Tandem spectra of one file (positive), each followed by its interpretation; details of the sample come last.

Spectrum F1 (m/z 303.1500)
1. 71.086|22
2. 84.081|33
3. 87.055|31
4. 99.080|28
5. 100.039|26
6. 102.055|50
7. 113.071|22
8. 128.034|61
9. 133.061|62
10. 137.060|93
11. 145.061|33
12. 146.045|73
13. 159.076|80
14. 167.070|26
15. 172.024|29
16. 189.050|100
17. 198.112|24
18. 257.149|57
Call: Low-mass fragments fit 159.076 C6H11N2O3+, 145.061 C5H9N2O3+, 128.034 C5H6NO3+, 113.071 C5H9N2O+, 102.055 C4H8NO2+, 100.039 C4H6NO2+, 99.080 C6H11O+, 87.055 C3H7N2O+, 84.081 C5H10N+, 71.086 C5H11+. Possible markers: 84.081 (lysine or pipecolate immonium). It comes off at 1.4 min.

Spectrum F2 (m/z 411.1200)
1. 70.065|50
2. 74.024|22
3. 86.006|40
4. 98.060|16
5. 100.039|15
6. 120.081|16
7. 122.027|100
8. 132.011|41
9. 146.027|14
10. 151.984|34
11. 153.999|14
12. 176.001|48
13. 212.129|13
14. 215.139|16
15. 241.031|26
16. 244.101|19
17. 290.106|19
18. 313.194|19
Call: Low-mass fragments fit 120.081 C8H10N+, 100.039 C4H6NO2+, 98.060 C5H8NO+, 74.024 C2H4NO2+, 70.065 C4H8N+. Possible markers: 120.081 (phenylalanine immonium), 70.065 (proline immonium). It comes off at 1.3 min.

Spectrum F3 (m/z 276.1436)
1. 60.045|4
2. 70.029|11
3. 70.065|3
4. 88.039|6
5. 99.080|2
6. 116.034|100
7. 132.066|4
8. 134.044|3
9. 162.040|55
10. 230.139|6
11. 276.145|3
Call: Ion formula probably C12H22NO6+. Estimated probability 0.69. It comes off at 1.4 min.
Peaks:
- 276.145 precursor
- 230.139 C11H20NO4+ (CH2O2 lost)
- 162.040 C5H8NO5+ (C7H14O lost)
- 116.034 C4H6NO3+ (C8H16O3 lost)
- 88.039 C3H6NO2+ (C9H16O4 lost)
- 70.029 C3H4NO+
- 60.045 C2H6NO+

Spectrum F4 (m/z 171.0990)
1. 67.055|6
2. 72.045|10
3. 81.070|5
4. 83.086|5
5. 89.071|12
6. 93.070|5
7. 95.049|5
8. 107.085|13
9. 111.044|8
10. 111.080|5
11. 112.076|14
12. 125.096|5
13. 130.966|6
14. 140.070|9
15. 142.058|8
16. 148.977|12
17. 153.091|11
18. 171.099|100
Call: Low-mass fragments fit 140.070 C7H10NO2+, 112.076 C6H10NO+, 111.044 C6H7O2+, 95.049 C6H7O+. It comes off at 1.5 min.

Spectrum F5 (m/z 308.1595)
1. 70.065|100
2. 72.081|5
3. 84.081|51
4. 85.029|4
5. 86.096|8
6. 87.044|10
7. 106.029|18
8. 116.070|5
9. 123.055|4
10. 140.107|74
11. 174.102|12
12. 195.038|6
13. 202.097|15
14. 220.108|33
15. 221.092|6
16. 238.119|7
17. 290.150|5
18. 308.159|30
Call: C15H22N3O4+; most likely C15H21N3O4 as [M+H]+. No structure assigned. Likely class: Carboxylic acids and derivatives. Estimated probability 0.90. It comes off at 1.4 min.
Peaks:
- 308.159 precursor
- 290.150 C15H20N3O3+ (H2O lost)
- 238.119 C11H16N3O3+ (C4H6O lost)
- 221.092 C11H13N2O3+ (C4H9NO lost)
- 220.108 C11H14N3O2+ (C4H8O2 lost)
- 202.097 C11H12N3O+ (C4H10O3 lost)
- 174.102 C10H12N3+ (C5H10O4 lost)
- 140.107 C8H14NO+ (C7H8N2O3 lost)
- 116.070 C5H10NO2+ (C10H12N2O2 lost)
- 106.029 C6H4NO+
- 87.044 C4H7O2+
- 86.096 C5H12N+
- 84.081 C5H10N+
- 72.081 C4H10N+
- 70.065 C4H8N+

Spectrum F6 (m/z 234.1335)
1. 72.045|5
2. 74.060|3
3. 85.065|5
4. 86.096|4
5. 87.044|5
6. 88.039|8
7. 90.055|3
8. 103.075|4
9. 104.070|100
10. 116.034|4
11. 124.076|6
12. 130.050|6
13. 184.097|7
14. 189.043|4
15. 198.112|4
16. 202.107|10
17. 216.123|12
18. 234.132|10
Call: Tentatively Methyl pantothenate, COC(=O)CCNC(=O)C(O)C(C)(C)CO (C10H19NO5, [M+H]+). Likely class: Carboxylic acids and derivatives. Estimated probability 0.64. It comes off at 1.4 min.
Peaks:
- 234.132 precursor
- 216.123 C10H18NO4+ (H2O lost)
- 202.107 C9H16NO4+ (CH4O lost)
- 198.112 C10H16NO3+ (2 H2O lost)
- 184.097 C9H14NO3+ (CH6O2 lost)
- 130.050 C5H8NO3+ (C5H12O2 lost)
- 124.076 C7H10NO+ (C3H10O4 lost)
- 116.034 C4H6NO3+ (C6H14O2 lost)
- 104.070 C4H10NO2+ (C6H10O3 lost)
- 103.075 C5H11O2+ (C5H9NO3 lost)
- 88.039 C3H6NO2+ (C7H14O3 lost)
- 87.044 C4H7O2+ (C6H13NO3 lost)
- 85.065 C5H9O+ (C5H11NO4 lost)
- 72.045 C3H6NO+ (C7H14O4 lost)
Possible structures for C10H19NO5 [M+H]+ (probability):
- Methyl pantothenate, COC(=O)CCNC(=O)C(O)C(C)(C)CO, p=0.64
- something else, p=0.36

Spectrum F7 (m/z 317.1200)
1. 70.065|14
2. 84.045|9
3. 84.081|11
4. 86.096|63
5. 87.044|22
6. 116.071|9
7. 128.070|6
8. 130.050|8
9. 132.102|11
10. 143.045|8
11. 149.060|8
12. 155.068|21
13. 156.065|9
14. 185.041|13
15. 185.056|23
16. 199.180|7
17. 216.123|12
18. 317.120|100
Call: Losses from the precursor: C6H10O5 to 155.068. Low-mass fragments fit 156.065 C7H10NO3+, 143.045 C5H7N2O3+, 132.102 C6H14NO2+, 128.070 C6H10NO2+, 116.071 C5H10NO2+, 87.044 C4H7O2+, 86.096 C5H12N+, 84.081 C5H10N+, 84.045 C4H6NO+, 70.065 C4H8N+. Possible markers: 86.096 (leucine or isoleucine immonium), 84.081 (lysine or pipecolate immonium), 70.065 (proline immonium). It comes off at 1.4 min.

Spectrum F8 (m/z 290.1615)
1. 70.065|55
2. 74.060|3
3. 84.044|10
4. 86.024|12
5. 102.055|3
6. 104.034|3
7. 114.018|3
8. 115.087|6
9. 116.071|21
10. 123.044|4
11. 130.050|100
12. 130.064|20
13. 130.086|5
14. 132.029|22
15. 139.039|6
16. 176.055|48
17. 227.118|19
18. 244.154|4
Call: Low-mass fragments fit 130.086 C6H12NO2+, 130.050 C5H8NO3+, 116.071 C5H10NO2+, 115.087 C5H11N2O+, 86.024 C3H4NO2+, 84.044 C4H6NO+, 70.065 C4H8N+. Possible markers: 70.065 (proline immonium). It comes off at 1.4 min.

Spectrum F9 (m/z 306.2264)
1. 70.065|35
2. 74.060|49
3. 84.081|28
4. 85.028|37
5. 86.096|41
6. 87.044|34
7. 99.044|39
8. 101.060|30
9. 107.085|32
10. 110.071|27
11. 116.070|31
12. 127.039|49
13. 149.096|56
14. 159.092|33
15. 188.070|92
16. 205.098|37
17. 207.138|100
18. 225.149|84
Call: Ion formula probably C15H32NO5+. A better scan would help confirm this. Estimated probability 0.63. It comes off at 1.5 min.
Peaks:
- 225.149 C13H21O3+ (C2H11NO2 lost)
- 207.138 C13H19O2+ (C2H13NO3 lost)
- 149.096 C10H13O+ (C5H19NO4 lost)
- 127.039 C6H7O3+ (C9H25NO2 lost)
- 116.070 C5H10NO2+ (C10H22O3 lost)
- 107.085 C8H11+ (C7H21NO5 lost)
- 101.060 C5H9O2+
- 99.044 C5H7O2+
- 87.044 C4H7O2+
- 86.096 C5H12N+
- 85.028 C4H5O2+
- 84.081 C5H10N+
- 74.060 C3H8NO+
- 70.065 C4H8N+

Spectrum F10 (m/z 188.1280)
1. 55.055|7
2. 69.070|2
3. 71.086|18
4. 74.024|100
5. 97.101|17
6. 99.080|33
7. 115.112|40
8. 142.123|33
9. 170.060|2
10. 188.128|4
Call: Tentatively 2-amino-4-oxononanoic acid, CCCCCC(=O)CC(N)C(=O)O (C9H17NO3, [M+H]+). Likely class: Carboxylic acids and derivatives. Estimated probability 0.70. It comes off at 1.5 min.
Peaks:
- 188.128 precursor
- 142.123 C8H16NO+ (CH2O2 lost)
- 115.112 C7H15O+ (C2H3NO2 lost)
- 99.080 C6H11O+ (C3H7NO2 lost)
- 97.101 C7H13+ (C2H5NO3 lost)
- 74.024 C2H4NO2+ (C7H14O lost)
- 71.086 C5H11+ (C4H7NO3 lost)
- 55.055 C4H7+ (C5H11NO3 lost)
Possible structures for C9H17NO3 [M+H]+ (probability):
- 2-amino-4-oxononanoic acid, CCCCCC(=O)CC(N)C(=O)O, p=0.70
- something else, p=0.30

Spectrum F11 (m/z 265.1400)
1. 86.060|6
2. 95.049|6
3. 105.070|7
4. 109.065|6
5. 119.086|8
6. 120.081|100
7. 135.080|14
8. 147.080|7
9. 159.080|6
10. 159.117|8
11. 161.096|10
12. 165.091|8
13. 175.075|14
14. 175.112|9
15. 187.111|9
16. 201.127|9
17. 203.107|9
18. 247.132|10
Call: Low-mass fragments fit 109.065 C7H9O+, 95.049 C6H7O+, 86.060 C4H8NO+. It comes off at 1.4 min.

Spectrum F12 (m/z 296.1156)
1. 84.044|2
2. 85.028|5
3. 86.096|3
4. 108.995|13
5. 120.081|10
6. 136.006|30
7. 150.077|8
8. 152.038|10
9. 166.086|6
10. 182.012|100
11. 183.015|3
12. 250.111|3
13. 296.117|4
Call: C11H22NO6S+; most likely C11H21NO6S as [M+H]+. No structure assigned. Likely class: Carboxylic acids and derivatives. Estimated probability 0.86. It comes off at 1.5 min.
Peaks:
- 296.117 precursor
- 182.012 C4H8NO5S+ (C7H14O lost)
- 166.086 C9H12NO2+ (C2H10O4S lost)
- 152.038 C4H10NO3S+ (C7H12O3 lost)
- 136.006 C3H6NO3S+ (C8H16O3 lost)
- 120.081 C8H10N+ (C3H12O6S lost)
- 108.995 C2H5O3S+ (C9H17NO3 lost)
- 85.028 C4H5O2+
Possible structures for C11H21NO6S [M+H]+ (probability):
- CCCCCC(=O)CC(NCCS(=O)(=O)O)C(=O)O (in silico), p=0.19
- something else, p=0.81

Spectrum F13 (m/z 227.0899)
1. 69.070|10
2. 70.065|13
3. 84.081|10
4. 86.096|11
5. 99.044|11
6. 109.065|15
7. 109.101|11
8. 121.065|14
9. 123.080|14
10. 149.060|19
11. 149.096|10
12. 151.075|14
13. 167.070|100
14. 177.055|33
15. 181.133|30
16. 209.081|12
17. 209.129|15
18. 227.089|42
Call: Low-mass fragments fit 149.096 C10H13O+, 123.080 C8H11O+, 121.065 C8H9O+, 109.101 C8H13+, 109.065 C7H9O+, 99.044 C5H7O2+, 84.081 C5H10N+, 70.065 C4H8N+, 69.070 C5H9+. It comes off at 1.4 min.

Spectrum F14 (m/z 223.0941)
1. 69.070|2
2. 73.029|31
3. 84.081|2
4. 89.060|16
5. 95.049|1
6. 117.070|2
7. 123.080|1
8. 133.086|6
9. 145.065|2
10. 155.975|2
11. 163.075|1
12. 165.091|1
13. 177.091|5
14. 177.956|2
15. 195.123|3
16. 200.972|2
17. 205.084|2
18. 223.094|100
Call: C10H16NaO4+; most likely C10H16O4 as [M+Na]+. No structure assigned. This ion alone may not settle the call. Estimated probability 0.85. It comes off at 1.4 min.
Peaks:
- 223.094 precursor
- 205.084 C10H14NaO3+ (H2O lost)
- 165.091 C10H13O2+ (H3NaO2 lost)
- 163.075 C10H11O2+ (H5NaO2 lost)
- 145.065 C10H9O+ (H7NaO3 lost)
- 133.086 C6H13O3+ (C4H3NaO lost)
- 123.080 C8H11O+ (C2H5NaO3 lost)
- 117.070 C9H9+ (CH7NaO4 lost)
- 95.049 C6H7O+ (C4H9NaO3 lost)
- 89.060 C4H9O2+ (C6H7NaO2 lost)
- 73.029 C3H5O2+ (C7H11NaO2 lost)
- 69.070 C5H9+ (C5H7NaO4 lost)

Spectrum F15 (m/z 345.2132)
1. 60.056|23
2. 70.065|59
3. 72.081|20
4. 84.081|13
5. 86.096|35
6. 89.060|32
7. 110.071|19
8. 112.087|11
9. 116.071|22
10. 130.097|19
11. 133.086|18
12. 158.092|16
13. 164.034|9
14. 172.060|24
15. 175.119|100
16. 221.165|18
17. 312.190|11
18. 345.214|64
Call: C15H29N4O5+; most likely C15H28N4O5 as [M+H]+. No structure assigned. A better scan would help confirm this. Estimated probability 0.79. It comes off at 1.4 min.
Peaks:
- 345.214 precursor
- 221.165 C13H21N2O+ (C2H8N2O4 lost)
- 175.119 C6H15N4O2+ (C9H14O3 lost)
- 172.060 C7H10NO4+ (C8H19N3O lost)
- 164.034 C8H6NO3+ (C7H23N3O2 lost)
- 158.092 C6H12N3O2+ (C9H17NO3 lost)
- 133.086 C6H13O3+
- 130.097 C5H12N3O+
- 116.071 C5H10NO2+
- 112.087 C5H10N3+
- 110.071 C5H8N3+
- 89.060 C4H9O2+
- 86.096 C5H12N+
- 84.081 C5H10N+
- 72.081 C4H10N+
- 70.065 C4H8N+

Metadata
Source given for the study: environmental samples
MS platform: Q Exactive
Preparation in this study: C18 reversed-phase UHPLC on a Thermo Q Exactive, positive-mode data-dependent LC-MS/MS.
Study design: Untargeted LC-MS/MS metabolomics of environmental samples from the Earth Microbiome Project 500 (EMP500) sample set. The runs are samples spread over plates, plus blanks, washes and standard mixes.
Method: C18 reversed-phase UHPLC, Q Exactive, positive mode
Title: EMP 500 Metabolomics
